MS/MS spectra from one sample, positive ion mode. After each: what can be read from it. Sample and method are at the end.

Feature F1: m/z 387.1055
VERY STRONG: m/z 337.0678,167.0698 [C9H11O3+],162.0670 [C10H10O2+•],137.0595 [C8H9O2+],131.0490 [C9H7O+]
STRONG: m/z 387.1059 [C20H19O8+ precursor],263.0546 [C13H11O6+ (C7H8O2 lost)],221.0438 [C11H9O5+ (C9H10O3 lost)],209.0436 [C10H9O5+ (C10H10O3 lost)],207.0280 [C10H7O5+ (C10H12O3 lost)],191.0699 [C11H11O3+ (C9H8O5 lost)],181.0487 [C9H9O4+],165.0545 [C9H9O3+],150.0676 [C9H10O2+•],149.0593 [C9H9O2+],147.0438 [C9H7O2+],145.0643 [C10H9O+]
MEDIUM: m/z 133.0644 [C9H9O+]
ID: [M+H]+ of C20H18O8; a weak lead is Cleomiscosin B, COc1cc(C2Oc3c(c(OC)cc4ccc(=O)oc34)OC2CO)ccc1O or something close to it. Class: Coumarinolignans. RT = 8.2 min.
Ranked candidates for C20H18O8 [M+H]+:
Cleomiscosin B, COc1cc(C2Oc3c(c(OC)cc4ccc(=O)oc34)OC2CO)ccc1O (36%)
Cleomiscosin A, COc1cc(C2Oc3c(OC)cc4ccc(=O)oc4c3OC2CO)ccc1O (23%)
COc1ccc(C2Oc3c(OC)cc4ccc(=O)oc4c3OC2CO)cc1O (6%)
not listed (35%)

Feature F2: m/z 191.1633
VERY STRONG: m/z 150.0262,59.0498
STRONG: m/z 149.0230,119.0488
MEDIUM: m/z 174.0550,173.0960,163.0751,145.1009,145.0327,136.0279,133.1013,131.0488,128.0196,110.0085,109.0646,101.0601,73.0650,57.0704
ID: Tentative composition C10H23O3+. Much of the strong signal is not assigned to this ion. RT = 8.2 min

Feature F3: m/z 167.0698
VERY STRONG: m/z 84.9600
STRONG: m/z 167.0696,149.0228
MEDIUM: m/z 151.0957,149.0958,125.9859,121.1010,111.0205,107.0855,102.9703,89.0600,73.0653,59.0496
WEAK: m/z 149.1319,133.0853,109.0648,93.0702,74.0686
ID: Likely formula C9H10O3 ([M+H]+, ion C9H11O3+). Much of the strong signal is not assigned to this ion. RT = 8.2 min

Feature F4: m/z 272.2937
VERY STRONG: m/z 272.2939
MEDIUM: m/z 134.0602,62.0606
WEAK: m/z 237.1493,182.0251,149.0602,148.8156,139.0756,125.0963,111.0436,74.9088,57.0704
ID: Tentative composition C17H38NO+. RT = 8.2 min

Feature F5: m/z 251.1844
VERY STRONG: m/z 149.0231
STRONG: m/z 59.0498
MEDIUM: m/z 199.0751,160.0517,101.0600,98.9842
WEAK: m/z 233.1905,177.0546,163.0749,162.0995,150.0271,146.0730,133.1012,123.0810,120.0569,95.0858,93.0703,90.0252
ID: Tentative composition C12H27O5+. The call may need more than this one scan. Much of the strong signal is not assigned to this ion. RT = 8.2 min

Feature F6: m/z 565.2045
VERY STRONG: m/z 323.0906 [C19H15O5+],153.0542 [C8H9O3+]
STRONG: m/z 295.0959 [C18H15O4+],167.0704 [C9H11O3+]
MEDIUM: m/z 470.7927,455.7502,355.1138,337.1071 [C20H17O5+],329.1008 [C18H17O6+],267.1010 [C17H15O3+],249.0924,245.0796 [C14H13O4+],191.0700 [C11H11O3+],161.0589 [C10H9O2+],137.0594 [C8H9O2+],133.0284 [C8H5O2+],121.0276 [C7H5O2+],119.0488 [C8H7O+]
ID: Tentative composition C31H33O10+. RT = 8.2 min

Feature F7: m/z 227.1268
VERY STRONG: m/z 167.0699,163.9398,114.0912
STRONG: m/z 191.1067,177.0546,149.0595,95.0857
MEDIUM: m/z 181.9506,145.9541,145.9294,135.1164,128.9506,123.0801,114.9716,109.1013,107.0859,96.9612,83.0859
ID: Likely formula C12H18O4 ([M+H]+, ion C12H19O4+). Much of the strong signal is not assigned to this ion. RT = 8.2 min

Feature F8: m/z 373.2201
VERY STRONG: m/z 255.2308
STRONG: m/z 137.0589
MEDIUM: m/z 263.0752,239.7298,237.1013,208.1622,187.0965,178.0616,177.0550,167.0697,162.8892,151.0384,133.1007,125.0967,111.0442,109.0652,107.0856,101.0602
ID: Formula candidates: C19H33O7+, score 0.73. If right, neutral C19H32O7, [M+H]+. If C19H33O7+: fragments: 255.2308 C16H31O2+, 187.0965 C9H15O4+, 177.0550 C10H9O3+, 167.0697 C9H11O3+, 151.0384 C8H7O3+, 137.0589 C8H9O2+, 133.1007 C10H13+, 125.0967 C8H13O+, 111.0442 C6H7O2+, 109.0652 C7H9O+, 107.0856 C8H11+, 101.0602 C5H9O2+. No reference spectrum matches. RT = 8.2 min

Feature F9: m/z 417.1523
VERY STRONG: m/z 191.0697 [C11H11O3+],181.0490 [C9H9O4+]
STRONG: m/z 167.0697 [C9H11O3+],161.0590 [C10H9O2+]
MEDIUM: m/z 367.0789,233.0807 [C13H13O4+ (C9H12O4 lost)],207.0288 [C10H7O5+],192.0762,173.0592 [C11H9O2+],163.0747 [C10H11O2+],160.0517,132.0569,131.0492 [C9H7O+]
WEAK: m/z 267.1008,195.0652 [C10H11O4+],193.0838,182.0529,175.0754 [C11H11O2+]
ID: Tentative composition C22H25O8+. RT = 8.3 min

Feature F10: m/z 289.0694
VERY STRONG: m/z 215.0692 [C13H11O3+ (C2H2O3 lost)],153.0179 [C7H5O4+ (C8H8O2 lost)],149.0226 [C8H5O3+ (C7H8O3 lost)],119.0854,107.0492 [C7H7O+ (C8H6O5 lost)]
STRONG: m/z 243.0646 [C14H11O4+ (CH2O2 lost)],137.0594 [C8H9O2+ (C7H4O4 lost)],135.0804,106.0866
MEDIUM: m/z 167.0343 [C8H7O4+ (C7H6O2 lost)],151.0385 [C8H7O3+ (C7H6O3 lost)],133.0282 [C8H5O2+ (C7H8O4 lost)],121.0648 [C8H9O+ (C7H4O5 lost)],120.0891,98.9845,95.0497 [C6H7O+ (C9H6O5 lost)],91.0546 [C7H7+ (C8H6O6 lost)],69.0702
ID: [M+H]+ of C15H12O6; best candidate, uncertain: Dihydrokaempferol, O=C1c2c(O)cc(O)cc2OC(c2ccc(O)cc2)C1O. Class: Flavonoids. RT = 8.3 min.
Ranked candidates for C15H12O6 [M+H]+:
Dihydrokaempferol, O=C1c2c(O)cc(O)cc2OC(c2ccc(O)cc2)C1O (58%)
Maesopsin, O=C1c2c(O)cc(O)cc2OC1(O)Cc1ccc(O)cc1 (9%)
2-hydroxy-2,3-dihydrogenistein, O=C1c2c(O)cc(O)cc2OC(O)C1c1ccc(O)cc1 (7%)
2,6,7,4'-tetrahydroxyisoflavanone, O=C1c2cc(O)c(O)cc2OC(O)C1c1ccc(O)cc1 (5%)
not listed (21%)

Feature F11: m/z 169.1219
VERY STRONG: m/z 128.9505,107.0856 [C8H11+ (C2H6O2 lost)],93.0700 [C7H9+ (C3H8O2 lost)]
STRONG: m/z 169.1226 [C10H17O2+ precursor],151.1118 [C10H15O+ (H2O lost)],133.1009 [C10H13+ (2 H2O lost)],123.1167 [C9H15+ (CH2O2 lost)],114.9718,111.0806 [C7H11O+ (C3H6O lost)],109.1013 [C8H13+ (C2H4O2 lost)],109.0647 [C7H9O+ (C3H8O lost)],96.9613,81.0702 [C6H9+ (C4H8O2 lost)]
MEDIUM: m/z 128.0190,123.0806 [C8H11O+ (C2H6O lost)],111.0441 [C6H7O2+ (C4H10 lost)],95.0859 [C7H11+ (C3H6O2 lost)],67.0549 [C5H7+ (C5H10O2 lost)]
ID: Likely formula C10H16O2 ([M+H]+, ion C10H17O2+). RT = 8.3 min

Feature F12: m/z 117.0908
VERY STRONG: m/z 89.0601 [C4H9O2+ (C2H4 lost)],59.0498 [C3H7O+ (C3H6O lost)]
STRONG: m/z 117.0912 [C6H13O2+ precursor],89.0795,72.0449,58.0657
MEDIUM: m/z 113.9319,100.1122,93.0373,88.0763,75.0266,73.0652 [C4H9O+ (C2H4O lost)],64.0120,59.0735
ID: Tentative composition C6H13O2+. RT = 8.3 min

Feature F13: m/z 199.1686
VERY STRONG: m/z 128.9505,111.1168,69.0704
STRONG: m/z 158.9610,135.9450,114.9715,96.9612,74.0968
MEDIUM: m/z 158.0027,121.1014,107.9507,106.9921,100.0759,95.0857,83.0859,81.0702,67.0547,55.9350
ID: Likely formula C12H22O2 ([M+H]+, ion C12H23O2+). Much of the strong signal is not assigned to this ion. RT = 8.3 min

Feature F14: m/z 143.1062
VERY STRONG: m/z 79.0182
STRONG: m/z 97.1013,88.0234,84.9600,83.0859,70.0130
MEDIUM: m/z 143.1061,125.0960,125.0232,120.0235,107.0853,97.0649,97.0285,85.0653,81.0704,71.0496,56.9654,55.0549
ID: Likely formula C8H14O2 ([M+H]+, ion C8H15O2+). Much of the strong signal is not assigned to this ion. RT = 8.4 min

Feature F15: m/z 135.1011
VERY STRONG: m/z 73.0653 [C4H9O+ (*CCOCC)]
STRONG: m/z 89.0600 [C4H9O2+ (C2H6O lost)]
WEAK: m/z 117.0909,107.0492,74.0685,59.0497 [C3H7O+ (C3H8O2 lost)]
ID: [M+H]+ of C6H14O3, probably 2-(2-Ethoxyethoxy)ethanol, CCOCCOCCO. Class: Organooxygen compounds. RT = 8.4 min.
Ranked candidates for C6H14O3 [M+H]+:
2-(2-Ethoxyethoxy)ethanol, CCOCCOCCO (80%)
not listed (20%)

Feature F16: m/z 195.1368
VERY STRONG: m/z 113.9636,89.0600
STRONG: m/z 133.0855
MEDIUM: m/z 195.1380 [C12H19O2+ precursor],163.0756,163.0387,159.1171 [C12H15+ (2 H2O lost)],149.1323 [C11H17+ (CH2O2 lost)],137.0954 [C9H13O+ (C3H6O lost)],135.1168 [C10H15+ (C2H4O2 lost)],133.1010 [C10H13+ (C2H6O2 lost)],107.0858 [C8H11+ (C4H8O2 lost)],95.0856 [C7H11+ (C5H8O2 lost)],93.0701 [C7H9+ (C5H10O2 lost)],81.0701 [C6H9+ (C6H10O2 lost)],79.0546 [C6H7+ (C6H12O2 lost)],73.0288 [C3H5O2+ (C9H14 lost)],71.9523
ID: Likely formula C12H18O2 ([M+H]+, ion C12H19O2+). RT = 8.4 min

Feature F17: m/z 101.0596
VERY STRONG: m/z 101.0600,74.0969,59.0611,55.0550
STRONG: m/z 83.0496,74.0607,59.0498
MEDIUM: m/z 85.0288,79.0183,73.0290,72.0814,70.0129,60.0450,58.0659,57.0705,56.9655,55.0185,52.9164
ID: The ion is C5H9O2+. May be an in-source fragment. RT = 8.4 min

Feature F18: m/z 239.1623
VERY STRONG: m/z 163.0747,105.0336 [C7H5O+ (C7H18O2 lost)]
STRONG: m/z 103.0754 [C5H11O2+ (C9H12O lost)],59.0498 [C3H7O+ (C11H16O2 lost)]
MEDIUM: m/z 239.1624 [C14H23O3+ precursor],149.0233,123.0798 [C8H11O+ (C6H12O2 lost)]
WEAK: m/z 177.0546,149.0588,141.0906,133.0853,119.0852,109.1008,107.0491,106.0368,93.0701,91.0547,89.0602
ID: Likely formula C14H22O3 ([M+H]+, ion C14H23O3+). A better scan would help confirm this. RT = 8.4 min

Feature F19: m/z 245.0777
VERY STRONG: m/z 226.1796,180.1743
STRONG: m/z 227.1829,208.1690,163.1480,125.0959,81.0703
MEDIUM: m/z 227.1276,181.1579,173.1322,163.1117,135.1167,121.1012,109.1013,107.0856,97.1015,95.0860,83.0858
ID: Tentative composition C12H14NaO4+. A better scan would help confirm this. Much of the strong signal is not assigned to this ion. RT = 8.4 min

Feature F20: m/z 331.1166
VERY STRONG: m/z 133.0645 [C9H9O+ (C9H10O5 lost)],107.0492 [C7H7O+]
STRONG: m/z 299.0901 [C17H15O5+ (CH4O lost)],149.0227 [C8H5O3+ (C10H14O3 lost)],119.0855 [C9H11+],98.9843,91.0545 [C7H7+]
MEDIUM: m/z 331.1161 [C18H19O6+ precursor],308.9014,303.1223 [C17H19O5+ (CO lost)],271.0964 [C16H15O4+ (C2H4O2 lost)],253.0860 [C16H13O3+ (C2H6O3 lost)],211.0759 [C14H11O2+ (C4H8O4 lost)],209.1164,149.0598 [C9H9O2+ (C9H10O4 lost)],114.0914
WEAK: m/z 191.1068 [C12H15O2+ (C6H4O4 lost)],92.0579
ID: Likely formula C18H18O6 ([M+H]+, ion C18H19O6+). RT = 8.4 min

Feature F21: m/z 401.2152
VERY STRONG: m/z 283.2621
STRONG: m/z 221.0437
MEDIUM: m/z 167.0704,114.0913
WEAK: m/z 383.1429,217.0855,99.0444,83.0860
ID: The ion is C20H33O8+. A better scan would help confirm this. Much of the strong signal is not assigned to this ion. RT = 8.4 min

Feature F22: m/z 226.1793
VERY STRONG: m/z 226.1792 [C13H24NO2+ precursor],180.1742 [C12H22N+ (CH2O2 lost)],133.0475,132.0439,114.0912 [C6H12NO+ (C7H12O lost)]
STRONG: m/z 163.1476 [C12H19+ (CH5NO2 lost)],161.9694,143.9585,135.1166 [C10H15+ (C3H9NO2 lost)],121.1011 [C9H13+ (C4H11NO2 lost)],117.9797,107.0854 [C8H11+ (C5H13NO2 lost)],106.0649 [C7H8N+ (C6H16O2 lost)],99.9690,95.0857 [C7H11+ (C6H13NO2 lost)],93.0701 [C7H9+ (C6H15NO2 lost)],83.0858 [C6H11+ (C7H13NO2 lost)],81.0703 [C6H9+ (C7H15NO2 lost)]
ID: The ion is C13H24NO2+. RT = 8.4 min

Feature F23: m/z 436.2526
VERY STRONG: m/z 245.1374 [C12H21O5+ (C8H17NO4 lost)],227.1268 [C12H19O4+],213.1115 [C11H17O4+]
STRONG: m/z 401.2173 [C20H33O8+ (H2O + NH3 lost)],383.2054 [C20H31O7+ (2 H2O + NH3 lost)],231.1223 [C11H19O5+],189.1119 [C9H17O4+],175.0964 [C8H15O4+],171.1009 [C9H15O3+],167.0702 [C9H11O3+],157.0854 [C8H13O3+]
MEDIUM: m/z 402.2223,205.0868 [C12H13O3+],173.0599 [C11H9O2+],125.0963 [C8H13O+],111.0805 [C7H11O+],97.1013 [C7H13+],83.0861 [C6H11+]
ID: Tentative composition C20H38NO9+. RT = 8.4 min

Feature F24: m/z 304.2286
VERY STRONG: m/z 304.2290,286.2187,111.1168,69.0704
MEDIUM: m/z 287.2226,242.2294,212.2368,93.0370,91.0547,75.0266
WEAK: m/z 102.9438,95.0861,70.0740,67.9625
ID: Neutral losses: H2O to 286.2187. Low-mass fragments fit 111.1168 C8H15+, 91.0547 C7H7+, 69.0704 C5H9+. Formula candidates: C16H34NO2S+, score 0.48. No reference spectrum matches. RT = 8.4 min

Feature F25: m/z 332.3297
VERY STRONG: m/z 119.0854 [C9H11+]
STRONG: m/z 332.3293 [C23H42N+ precursor],212.2369 [C14H30N+ (C9H12 lost)],133.0645,107.0492
MEDIUM: m/z 297.1833,120.0888,91.0545 [C7H7+]
WEAK: m/z 308.8990,269.1893,214.2531,213.2405,181.0492,151.0379,149.0597,108.0526,58.0657
ID: [M]+ of C23H42N; a weak lead is dodecyl-[(4-ethylphenyl)methyl]-dimethylazanium, CCCCCCCCCCCC[N+](C)(C)Cc1ccc(CC)cc1 or something close to it. Class: Benzene and substituted derivatives. RT = 8.4 min.
Ranked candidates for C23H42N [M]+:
dodecyl-[(4-ethylphenyl)methyl]-dimethylazanium, CCCCCCCCCCCC[N+](C)(C)Cc1ccc(CC)cc1 (52%)
not listed (48%)

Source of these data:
Listed for the study as a whole: Bacteria, Fungi
MS platform: Q Exactive Plus
Material: building material coupon swab
Setting: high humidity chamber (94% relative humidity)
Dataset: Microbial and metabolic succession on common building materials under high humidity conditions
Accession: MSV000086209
